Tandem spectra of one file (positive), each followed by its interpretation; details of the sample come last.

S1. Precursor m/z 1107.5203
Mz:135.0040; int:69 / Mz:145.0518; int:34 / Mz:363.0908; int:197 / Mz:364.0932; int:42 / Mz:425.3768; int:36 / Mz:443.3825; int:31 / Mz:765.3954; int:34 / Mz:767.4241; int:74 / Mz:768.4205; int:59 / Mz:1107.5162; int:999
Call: [M+Na]+ of C50H84O25; a weak lead is Capsianoside ii, C=CC(C)(CCC=C(C)CCC=C(C)CCC=C(C)COC1OC(C)C(O)C(OC2OC(COC3OC(C)C(O)C(O)C3O)C(O)C(O)C2O)C1O)OC1OC(CO)C(O)C(O)C1OC1OC(CO)C(O)C(O)C1O or something close to it. A better scan would help confirm this. tR 302 s.
Possible structures for C50H84O25 [M+Na]+ (probability): 58% Capsianoside ii, C=CC(C)(CCC=C(C)CCC=C(C)CCC=C(C)COC1OC(C)C(O)C(OC2OC(COC3OC(C)C(O)C(O)C3O)C(O)C(O)C2O)C1O)OC1OC(CO)C(O)C(O)C1OC1OC(CO)C(O)C(O)C1O; 10% C=CC(C)(CCC=C(C)CCC=C(C)CCC=C(C)COC1OC(COC2OC(C)C(O)C(O)C2O)C(OC2OC(C)C(O)C(O)C2O)C(O)C1O)OC1OC(CO)C(O)C(O)C1OC1OC(CO)C(O)C(O)C1O; 7% C=CC(C)(CCC=C(C)CCC=C(C)CCC=C(C)COC1OC(COC2OC(C)C(O)C(O)C2O)C(OC2OC(C)C(O)C(O)C2O)C(O)C1O)OC1OC(CO)C(OC2OC(CO)C(O)C(O)C2O)C(O)C1O; 3% C=CC(C)(CCC=C(CC)CCC=C(C)CCC=C(C)OC1OC(COC2OC(C)C(O)C(O)C2O)C(OC2OC(C)C(O)C(O)C2O)C(O)C1O)OC1OC(CO)C(OC2OC(CO)C(O)C(O)C2O)C(O)C1O; 22% other
Peak formulas, by exact mass: 1107.5162: C50H84NaO25+ precursor; 767.4241: C40H63O14+; 425.3768: C28H50NaO+; 363.0908: C12H20NaO11+

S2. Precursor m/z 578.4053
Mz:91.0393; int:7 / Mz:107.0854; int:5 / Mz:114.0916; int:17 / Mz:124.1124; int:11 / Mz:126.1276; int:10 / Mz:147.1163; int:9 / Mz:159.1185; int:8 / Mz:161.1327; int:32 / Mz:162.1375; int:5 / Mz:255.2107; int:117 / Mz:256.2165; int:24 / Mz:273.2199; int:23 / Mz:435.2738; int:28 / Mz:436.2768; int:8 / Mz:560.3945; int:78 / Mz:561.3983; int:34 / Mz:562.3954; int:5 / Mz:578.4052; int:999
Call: [M+H]+ of C33H55NO7; probably CC1CCC2(NC1)OC1CC3C4CCC5CC(OC6OC(CO)C(O)C(O)C6O)CCC5(C)C4CCC3(C)C1C2C or a near isomer. tR 277 s.
Possible structures for C33H55NO7 [M+H]+ (probability): 71% CC1CCC2(NC1)OC1CC3C4CCC5CC(OC6OC(CO)C(O)C(O)C6O)CCC5(C)C4CCC3(C)C1C2C; 29% other
Peak formulas, by exact mass: 578.4052: C33H56NO7+ precursor; 560.3945: C33H54NO6+ (H2O lost); 435.2738: C25H39O6+; 255.2107: C19H27+; 161.1327: C12H17+; 147.1163: C11H15+; 126.1276: C8H16N+; 124.1124: C8H14N+; 114.0916: C6H12NO+; 107.0854: C8H11+; 91.0393: C3H7O3+

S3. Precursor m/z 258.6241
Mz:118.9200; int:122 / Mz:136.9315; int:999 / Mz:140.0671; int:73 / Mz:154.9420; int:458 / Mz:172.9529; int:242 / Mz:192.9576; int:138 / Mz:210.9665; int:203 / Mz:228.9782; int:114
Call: Reads as inorganic or metal-containing ion. tR 410 s.

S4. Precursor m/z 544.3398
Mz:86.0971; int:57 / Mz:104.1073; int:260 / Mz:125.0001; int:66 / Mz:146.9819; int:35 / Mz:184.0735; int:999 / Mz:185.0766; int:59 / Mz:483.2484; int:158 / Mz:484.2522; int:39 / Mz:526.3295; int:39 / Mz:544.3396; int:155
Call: Likely the lipid LPC 20:4 (C28H50NO7P, [M+H]+). tR 413 s.
Peak formulas, by exact mass: 544.3396: C28H51NO7P+ precursor; 184.0735: C5H15NO4P+; 125.0001: C2H6O4P+; 104.1073: C5H14NO+; 86.0971: C5H12N+

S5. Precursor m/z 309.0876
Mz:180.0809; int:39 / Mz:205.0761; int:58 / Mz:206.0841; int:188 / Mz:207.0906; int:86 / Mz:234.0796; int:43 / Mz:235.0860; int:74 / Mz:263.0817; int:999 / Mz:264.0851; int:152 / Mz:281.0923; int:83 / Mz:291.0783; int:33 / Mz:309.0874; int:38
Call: Likely Flazin, O=C(O)c1cc2c([nH]c3ccccc32)c(-c2ccc(CO)o2)n1 (C17H12N2O4, [M+H]+). Likely class: Harmala alkaloids. tR 280 s.
Possible structures for C17H12N2O4 [M+H]+ (probability): 81% Flazin, O=C(O)c1cc2c([nH]c3ccccc32)c(-c2ccc(CO)o2)n1; 19% other
Peak formulas, by exact mass: 309.0874: C17H13N2O4+ precursor; 281.0923: C16H13N2O3+ (CO lost); 263.0817: C16H11N2O2+ (CH2O2 lost); 235.0860: C15H11N2O+ (C2H2O3 lost); 206.0841: C14H10N2+•; 205.0761: C14H9N2+

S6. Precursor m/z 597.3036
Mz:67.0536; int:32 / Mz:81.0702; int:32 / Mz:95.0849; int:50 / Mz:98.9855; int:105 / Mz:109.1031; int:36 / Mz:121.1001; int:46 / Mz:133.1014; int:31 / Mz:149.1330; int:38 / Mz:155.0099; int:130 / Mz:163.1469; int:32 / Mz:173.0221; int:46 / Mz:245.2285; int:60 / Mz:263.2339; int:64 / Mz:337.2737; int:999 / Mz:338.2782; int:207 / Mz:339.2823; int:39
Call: Tentatively the lipid LPI 18:2 (C27H49O12P, [M+H]+). tR 401 s.
Peak formulas, by exact mass: 337.2737: C21H37O3+; 173.0221: C3H10O6P+; 155.0099: C3H8O5P+; 95.0849: C7H11+

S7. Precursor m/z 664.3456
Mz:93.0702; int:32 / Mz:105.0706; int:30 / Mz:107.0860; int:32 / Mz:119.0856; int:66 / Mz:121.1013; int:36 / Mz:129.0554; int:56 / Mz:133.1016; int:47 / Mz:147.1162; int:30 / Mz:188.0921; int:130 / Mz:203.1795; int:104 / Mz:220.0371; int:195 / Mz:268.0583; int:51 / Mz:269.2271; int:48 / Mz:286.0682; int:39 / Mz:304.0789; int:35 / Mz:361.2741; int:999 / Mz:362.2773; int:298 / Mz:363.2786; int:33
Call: C31H55NO12P+; most likely C31H54NO12P as [M+H]+. No structure assigned. tR 397 s.
Possible structures for C31H54NO12P [M+H]+ (probability): 15% CCCCCC=CCC=CCC=CCC=CCCCC(=O)OC(CO)COP(=O)(O)OCCNCC1(O)OCC(O)C(O)C1O (in silico); 6% CCCCCC=CCC=CCC=CCC=CCCCC(=O)OCC(O)COP(=O)(O)OCCNCC1(O)OCC(O)C(O)C1O (in silico); 79% other
Peak formulas, by exact mass: 361.2741: C23H37O3+; 269.2271: C20H29+; 268.0583: C8H15NO7P+; 220.0371: C7H11NO5P+; 203.1795: C15H23+; 188.0921: C8H14NO4+; 133.1016: C10H13+; 129.0554: C6H9O3+; 119.0856: C9H11+

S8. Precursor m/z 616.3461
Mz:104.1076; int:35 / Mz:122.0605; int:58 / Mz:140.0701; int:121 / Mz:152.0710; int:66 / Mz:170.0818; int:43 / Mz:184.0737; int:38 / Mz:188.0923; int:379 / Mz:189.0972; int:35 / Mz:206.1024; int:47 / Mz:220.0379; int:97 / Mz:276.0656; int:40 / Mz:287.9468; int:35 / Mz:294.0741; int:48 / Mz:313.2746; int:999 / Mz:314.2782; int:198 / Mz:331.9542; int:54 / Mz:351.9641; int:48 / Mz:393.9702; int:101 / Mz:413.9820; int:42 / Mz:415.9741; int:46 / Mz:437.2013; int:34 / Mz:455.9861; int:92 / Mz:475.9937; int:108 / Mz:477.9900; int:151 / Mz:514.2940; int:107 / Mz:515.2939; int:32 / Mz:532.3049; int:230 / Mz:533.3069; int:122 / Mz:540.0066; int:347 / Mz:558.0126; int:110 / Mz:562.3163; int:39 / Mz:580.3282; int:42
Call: C27H55NO12P+; most likely C27H54NO12P as [M+H]+. No structure assigned. tR 412 s.
Possible structures for C27H54NO12P [M+H]+ (probability): 41% CCCCCCCCCCCCCCCC(=O)OCC(O)COP(=O)(O)OCCNCC1(O)OCC(O)C(O)C1O; 13% CCCCCCCCCCCCCCCC(=O)OC(CO)COP(=O)(O)OCCNCC1(O)OCC(O)C(O)C1O; 46% other
Peak formulas, by exact mass: 532.3049: C26H47NO8P+ (CH8O4 lost); 514.2940: C26H45NO7P+; 313.2746: C19H37O3+; 294.0741: C10H17NO7P+; 220.0379: C7H11NO5P+; 206.1024: C8H16NO5+; 188.0923: C8H14NO4+; 170.0818: C8H12NO3+; 152.0710: C8H10NO2+; 140.0701: C7H10NO2+; 122.0605: C7H8NO+

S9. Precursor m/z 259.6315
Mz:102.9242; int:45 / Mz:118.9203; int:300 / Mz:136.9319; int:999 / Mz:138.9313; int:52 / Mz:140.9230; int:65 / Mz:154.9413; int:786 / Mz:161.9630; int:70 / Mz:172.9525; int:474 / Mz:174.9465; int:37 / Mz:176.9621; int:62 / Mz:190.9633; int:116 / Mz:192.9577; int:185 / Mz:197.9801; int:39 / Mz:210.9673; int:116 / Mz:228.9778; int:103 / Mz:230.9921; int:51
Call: Reads as inorganic or metal-containing ion. tR 426 s.

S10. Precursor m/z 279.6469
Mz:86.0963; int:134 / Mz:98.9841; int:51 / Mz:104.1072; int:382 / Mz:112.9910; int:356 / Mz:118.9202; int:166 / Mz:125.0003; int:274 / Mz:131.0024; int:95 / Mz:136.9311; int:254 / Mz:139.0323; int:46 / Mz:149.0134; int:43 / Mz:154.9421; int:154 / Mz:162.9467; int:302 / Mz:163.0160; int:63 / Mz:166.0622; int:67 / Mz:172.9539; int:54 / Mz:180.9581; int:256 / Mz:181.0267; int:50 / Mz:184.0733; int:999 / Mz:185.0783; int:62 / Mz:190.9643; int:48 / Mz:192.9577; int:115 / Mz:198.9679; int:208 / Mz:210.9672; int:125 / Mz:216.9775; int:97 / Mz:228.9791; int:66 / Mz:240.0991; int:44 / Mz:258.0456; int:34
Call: No confident formula. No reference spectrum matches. tR 412 s.

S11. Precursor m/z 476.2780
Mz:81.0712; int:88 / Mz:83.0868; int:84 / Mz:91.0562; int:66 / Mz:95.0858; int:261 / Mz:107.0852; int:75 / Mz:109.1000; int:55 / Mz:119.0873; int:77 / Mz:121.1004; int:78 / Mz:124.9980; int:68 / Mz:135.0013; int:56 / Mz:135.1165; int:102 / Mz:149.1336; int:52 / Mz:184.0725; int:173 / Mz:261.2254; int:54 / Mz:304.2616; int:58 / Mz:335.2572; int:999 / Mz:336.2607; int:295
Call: Composition C23H43NO7P+; not identified further. tR 387 s.

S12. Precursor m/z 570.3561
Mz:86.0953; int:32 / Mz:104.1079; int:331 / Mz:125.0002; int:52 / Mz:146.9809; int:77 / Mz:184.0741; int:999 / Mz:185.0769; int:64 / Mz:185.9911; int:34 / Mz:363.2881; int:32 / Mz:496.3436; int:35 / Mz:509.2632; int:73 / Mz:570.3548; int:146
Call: Likely the lipid LPC 22:5 (C30H52NO7P, [M+H]+). tR 423 s.
Peak formulas, by exact mass: 570.3548: C30H53NO7P+ precursor; 184.0741: C5H15NO4P+; 125.0002: C2H6O4P+; 104.1079: C5H14NO+

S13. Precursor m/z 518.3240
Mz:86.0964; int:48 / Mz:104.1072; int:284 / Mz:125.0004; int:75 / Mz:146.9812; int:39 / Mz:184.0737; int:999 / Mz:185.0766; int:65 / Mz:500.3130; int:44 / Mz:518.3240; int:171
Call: C26H49NO7P+; most likely C26H48NO7P as [M+H]+. No structure assigned. tR 393 s.
Peak formulas, by exact mass: 518.3240: C26H49NO7P+ precursor; 500.3130: C26H47NO6P+ (H2O lost); 184.0737: C5H15NO4P+; 125.0004: C2H6O4P+; 104.1072: C5H14NO+; 86.0964: C5H12N+

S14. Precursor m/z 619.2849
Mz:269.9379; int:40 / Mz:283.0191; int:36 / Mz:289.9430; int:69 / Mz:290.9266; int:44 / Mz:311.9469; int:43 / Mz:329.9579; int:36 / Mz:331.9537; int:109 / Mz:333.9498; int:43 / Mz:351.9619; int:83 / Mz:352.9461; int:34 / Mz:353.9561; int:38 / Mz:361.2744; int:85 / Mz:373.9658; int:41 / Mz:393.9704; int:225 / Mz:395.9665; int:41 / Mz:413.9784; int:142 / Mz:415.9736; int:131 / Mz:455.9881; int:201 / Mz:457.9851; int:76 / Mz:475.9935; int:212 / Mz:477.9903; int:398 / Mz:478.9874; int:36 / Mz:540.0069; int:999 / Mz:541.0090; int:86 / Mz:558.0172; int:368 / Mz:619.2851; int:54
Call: Composition C27H49NaO12P+; not identified further. A better scan would help confirm this. Much of the strong signal is not assigned to this ion. tR 401 s.

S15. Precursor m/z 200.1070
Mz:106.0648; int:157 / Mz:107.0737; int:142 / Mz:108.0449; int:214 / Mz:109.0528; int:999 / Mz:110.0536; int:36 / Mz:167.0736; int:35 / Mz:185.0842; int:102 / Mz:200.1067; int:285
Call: [M+H]+ of C13H13NO; a weak lead is 3-(4-methylanilino)phenol, Cc1ccc(Nc2cccc(O)c2)cc1 or something close to it. tR 343 s.
Peak formulas, by exact mass: 200.1067: C13H14NO+ precursor; 185.0842: C12H11NO+•; 109.0528: C6H7NO+•; 108.0449: C6H6NO+ (C7H8 lost); 107.0737: C7H9N+•; 106.0648: C7H8N+ (C6H6O lost)

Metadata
Source given for the study: food metagenome
Instrument: maXis
Preparation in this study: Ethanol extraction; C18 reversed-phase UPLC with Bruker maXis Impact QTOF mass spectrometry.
Sample: extract: ethanol; material: food; method: C18 RP-UPLC, Bruker maXis Impact QTOF
Title: ONR - Human Diet - QTOF
